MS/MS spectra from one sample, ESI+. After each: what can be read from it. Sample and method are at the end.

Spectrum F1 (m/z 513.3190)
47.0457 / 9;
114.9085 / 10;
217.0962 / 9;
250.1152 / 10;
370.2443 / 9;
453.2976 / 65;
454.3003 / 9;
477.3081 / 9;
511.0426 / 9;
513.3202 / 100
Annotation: Ion formula probably C29H46NaO6+. Elutes at 549 s.
Possible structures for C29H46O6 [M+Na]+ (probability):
  Chenodeoxycholic acid diacetate methyl ester, COC(=O)CCC(C)C1CCC2C3C(OC(C)=O)CC4CC(OC(C)=O)CCC4(C)C3CCC12C (0.14)
  not listed (0.86)
Assigned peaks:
  453.2976 = C27H42NaO4+
  513.3202 = C29H46NaO6+ precursor

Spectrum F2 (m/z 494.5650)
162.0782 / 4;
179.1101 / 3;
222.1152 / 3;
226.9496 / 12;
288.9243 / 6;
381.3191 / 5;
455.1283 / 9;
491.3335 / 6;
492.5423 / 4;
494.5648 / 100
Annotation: Ion formula probably C34H72N+. This scan alone may not settle the call. Elutes at 555 s.

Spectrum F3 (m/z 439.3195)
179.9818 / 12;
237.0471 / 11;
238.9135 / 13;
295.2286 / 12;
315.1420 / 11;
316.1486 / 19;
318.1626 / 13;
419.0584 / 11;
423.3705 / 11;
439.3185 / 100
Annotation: Ion formula probably C27H44NaO3+. Another ion of the same compound would help confirm this. Some main peaks are unassigned, so the spectrum may be mixed. Elutes at 561 s.

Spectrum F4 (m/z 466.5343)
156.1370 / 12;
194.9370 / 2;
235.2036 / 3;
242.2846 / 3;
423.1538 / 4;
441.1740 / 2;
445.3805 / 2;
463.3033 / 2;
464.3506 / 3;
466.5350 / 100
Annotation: Ion formula probably C32H68N+. Elutes at 569 s.

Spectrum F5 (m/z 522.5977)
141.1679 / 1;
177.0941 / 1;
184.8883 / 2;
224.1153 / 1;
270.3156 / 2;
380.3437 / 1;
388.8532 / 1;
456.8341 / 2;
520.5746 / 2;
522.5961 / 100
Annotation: Ion formula probably C36H76N+. This scan alone may not settle the call. Elutes at 576 s.

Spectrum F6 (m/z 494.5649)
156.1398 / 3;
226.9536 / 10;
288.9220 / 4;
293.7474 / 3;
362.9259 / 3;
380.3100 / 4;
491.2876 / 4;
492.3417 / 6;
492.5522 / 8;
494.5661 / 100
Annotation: Ion formula probably C34H72N+. This scan alone may not settle the call. Elutes at 586 s.

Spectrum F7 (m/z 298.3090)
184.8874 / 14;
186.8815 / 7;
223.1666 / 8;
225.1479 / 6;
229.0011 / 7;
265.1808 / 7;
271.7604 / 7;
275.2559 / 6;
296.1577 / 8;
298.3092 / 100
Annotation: Ion formula probably C19H40NO+. This scan alone may not settle the call. Elutes at 588 s.

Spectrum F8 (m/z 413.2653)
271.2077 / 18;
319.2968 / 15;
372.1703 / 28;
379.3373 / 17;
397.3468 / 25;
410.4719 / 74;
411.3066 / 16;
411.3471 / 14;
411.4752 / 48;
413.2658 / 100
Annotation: Ion formula probably C24H38NaO4+. This scan alone may not settle the call. Some main peaks are unassigned, so the spectrum may be mixed. Elutes at 593 s.

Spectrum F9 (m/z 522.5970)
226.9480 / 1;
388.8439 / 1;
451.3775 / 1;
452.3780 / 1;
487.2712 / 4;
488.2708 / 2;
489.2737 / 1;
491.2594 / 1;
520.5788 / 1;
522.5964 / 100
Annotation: Ion formula probably C36H76N+. Elutes at 605 s.

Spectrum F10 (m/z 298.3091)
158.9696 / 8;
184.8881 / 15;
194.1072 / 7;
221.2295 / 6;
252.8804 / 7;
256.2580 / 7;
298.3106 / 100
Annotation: Ion formula probably C19H40NO+. This scan alone may not settle the call. Elutes at 625 s.

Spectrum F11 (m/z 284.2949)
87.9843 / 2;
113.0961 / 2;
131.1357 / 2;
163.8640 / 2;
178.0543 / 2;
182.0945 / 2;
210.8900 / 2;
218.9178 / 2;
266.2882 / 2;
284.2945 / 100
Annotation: Composition C18H38NO+; not identified further. Elutes at 626 s.

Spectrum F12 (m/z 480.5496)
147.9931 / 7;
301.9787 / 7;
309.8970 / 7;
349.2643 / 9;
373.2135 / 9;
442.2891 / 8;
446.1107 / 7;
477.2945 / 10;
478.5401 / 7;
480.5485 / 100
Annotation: Ion formula probably C33H70N+. This scan alone may not settle the call. Elutes at 629 s.

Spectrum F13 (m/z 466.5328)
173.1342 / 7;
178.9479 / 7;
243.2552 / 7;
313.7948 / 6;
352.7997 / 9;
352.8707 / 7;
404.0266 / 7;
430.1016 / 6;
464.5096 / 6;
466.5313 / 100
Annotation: Ion formula probably C32H68N+. This scan alone may not settle the call. Elutes at 634 s.

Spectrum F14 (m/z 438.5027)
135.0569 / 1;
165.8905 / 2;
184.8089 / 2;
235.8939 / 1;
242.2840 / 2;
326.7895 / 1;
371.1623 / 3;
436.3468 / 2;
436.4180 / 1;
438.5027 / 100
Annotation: Ion formula probably C30H64N+. This scan alone may not settle the call. Elutes at 639 s.

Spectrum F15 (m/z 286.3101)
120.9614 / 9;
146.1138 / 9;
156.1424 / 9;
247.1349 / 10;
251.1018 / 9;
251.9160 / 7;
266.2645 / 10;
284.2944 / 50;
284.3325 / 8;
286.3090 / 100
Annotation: Composition C18H40NO+; not identified further. This scan alone may not settle the call. Elutes at 641 s.

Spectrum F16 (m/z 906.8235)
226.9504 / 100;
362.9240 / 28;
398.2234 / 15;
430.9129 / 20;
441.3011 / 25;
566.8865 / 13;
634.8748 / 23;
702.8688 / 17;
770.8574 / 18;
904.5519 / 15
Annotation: Probably not a sample metabolite as such: salt cluster ion, C13H13O26Na14+. This scan alone may not settle the call. Elutes at 641 s.

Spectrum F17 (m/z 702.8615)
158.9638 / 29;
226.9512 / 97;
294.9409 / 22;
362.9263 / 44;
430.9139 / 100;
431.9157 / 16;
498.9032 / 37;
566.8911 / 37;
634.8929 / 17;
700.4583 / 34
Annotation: Probably not a sample metabolite as such: salt cluster ion, C10H6O16F6Na9+. This scan alone may not settle the call. Elutes at 651 s.

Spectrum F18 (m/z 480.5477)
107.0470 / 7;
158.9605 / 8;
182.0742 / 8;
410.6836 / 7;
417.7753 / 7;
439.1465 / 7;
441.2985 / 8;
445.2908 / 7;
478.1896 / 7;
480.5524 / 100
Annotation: Ion formula probably C33H70N+. This scan alone may not settle the call. Elutes at 658 s.

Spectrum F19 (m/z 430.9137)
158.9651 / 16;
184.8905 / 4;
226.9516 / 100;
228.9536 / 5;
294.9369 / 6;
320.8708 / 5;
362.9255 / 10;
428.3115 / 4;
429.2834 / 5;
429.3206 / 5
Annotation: Reads as inorganic or metal-containing ion. Elutes at 660 s.

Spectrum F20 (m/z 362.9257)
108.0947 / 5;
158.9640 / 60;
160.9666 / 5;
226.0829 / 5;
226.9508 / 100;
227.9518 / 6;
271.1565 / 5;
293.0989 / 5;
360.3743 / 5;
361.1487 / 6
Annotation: Reads as inorganic or metal-containing ion. Elutes at 664 s.

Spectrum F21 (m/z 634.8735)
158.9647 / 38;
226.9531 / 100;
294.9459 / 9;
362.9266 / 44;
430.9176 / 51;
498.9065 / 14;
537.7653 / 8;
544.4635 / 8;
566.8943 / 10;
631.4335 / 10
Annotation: Reads as inorganic or metal-containing ion. Elutes at 677 s.

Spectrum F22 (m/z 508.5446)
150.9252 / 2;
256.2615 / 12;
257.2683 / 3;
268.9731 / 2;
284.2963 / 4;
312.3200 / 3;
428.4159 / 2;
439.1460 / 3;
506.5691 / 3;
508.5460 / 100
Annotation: Ion formula probably C34H70NO+. Elutes at 680 s.

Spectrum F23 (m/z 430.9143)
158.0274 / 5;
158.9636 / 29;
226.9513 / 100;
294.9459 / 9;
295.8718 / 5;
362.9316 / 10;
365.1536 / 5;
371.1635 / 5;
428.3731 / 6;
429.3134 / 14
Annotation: Reads as inorganic or metal-containing ion. Elutes at 691 s.

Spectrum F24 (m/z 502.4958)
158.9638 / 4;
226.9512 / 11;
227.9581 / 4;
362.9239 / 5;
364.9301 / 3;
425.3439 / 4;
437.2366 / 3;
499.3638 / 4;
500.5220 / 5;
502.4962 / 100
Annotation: Ion formula probably C32H65NNaO+. Another ion of the same compound would help confirm this. Elutes at 707 s.

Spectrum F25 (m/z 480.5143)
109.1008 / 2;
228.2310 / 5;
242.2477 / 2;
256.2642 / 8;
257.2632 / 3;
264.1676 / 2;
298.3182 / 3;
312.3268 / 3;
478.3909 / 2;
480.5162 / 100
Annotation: Ion formula probably C32H66NO+. Elutes at 708 s.

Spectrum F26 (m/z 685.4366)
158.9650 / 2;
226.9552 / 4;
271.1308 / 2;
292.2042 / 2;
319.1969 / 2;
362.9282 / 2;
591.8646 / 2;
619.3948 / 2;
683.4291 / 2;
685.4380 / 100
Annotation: Composition C42H63NaO4P+; not identified further. Another ion of the same compound would help confirm this. Elutes at 711 s.

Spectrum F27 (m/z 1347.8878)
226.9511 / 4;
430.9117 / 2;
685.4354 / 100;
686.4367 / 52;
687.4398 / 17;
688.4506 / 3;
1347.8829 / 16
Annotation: Composition C84H126NaO8P2+; not identified further. Another ion of the same compound would help confirm this. Some main peaks are unassigned, so the spectrum may be mixed. Elutes at 717 s.

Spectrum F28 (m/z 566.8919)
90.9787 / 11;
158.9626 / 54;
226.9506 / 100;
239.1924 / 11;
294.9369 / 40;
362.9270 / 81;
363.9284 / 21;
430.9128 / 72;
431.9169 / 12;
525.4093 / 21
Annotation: Reads as inorganic or metal-containing ion. Elutes at 723 s.

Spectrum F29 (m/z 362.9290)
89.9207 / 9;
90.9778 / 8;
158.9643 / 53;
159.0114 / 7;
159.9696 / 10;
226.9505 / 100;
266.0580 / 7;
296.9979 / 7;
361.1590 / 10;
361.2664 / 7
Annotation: Reads as inorganic or metal-containing ion. Elutes at 726 s.

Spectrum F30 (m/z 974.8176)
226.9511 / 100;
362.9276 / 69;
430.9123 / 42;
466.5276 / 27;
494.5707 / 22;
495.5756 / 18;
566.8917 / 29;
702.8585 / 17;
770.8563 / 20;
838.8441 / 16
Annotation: Ion formula probably C63H108NO6+. Some main peaks are unassigned, so the spectrum may be mixed. Elutes at 727 s.

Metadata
Sample origin: Cyanobacteria
Acquired on: maXis
Study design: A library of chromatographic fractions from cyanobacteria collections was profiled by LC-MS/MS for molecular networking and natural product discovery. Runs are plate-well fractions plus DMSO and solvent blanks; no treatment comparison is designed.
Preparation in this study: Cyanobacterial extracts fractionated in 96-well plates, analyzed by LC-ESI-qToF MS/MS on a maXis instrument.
Method: LC-ESI-qToF MS/MS, maXis
Title: Cyanobacteria
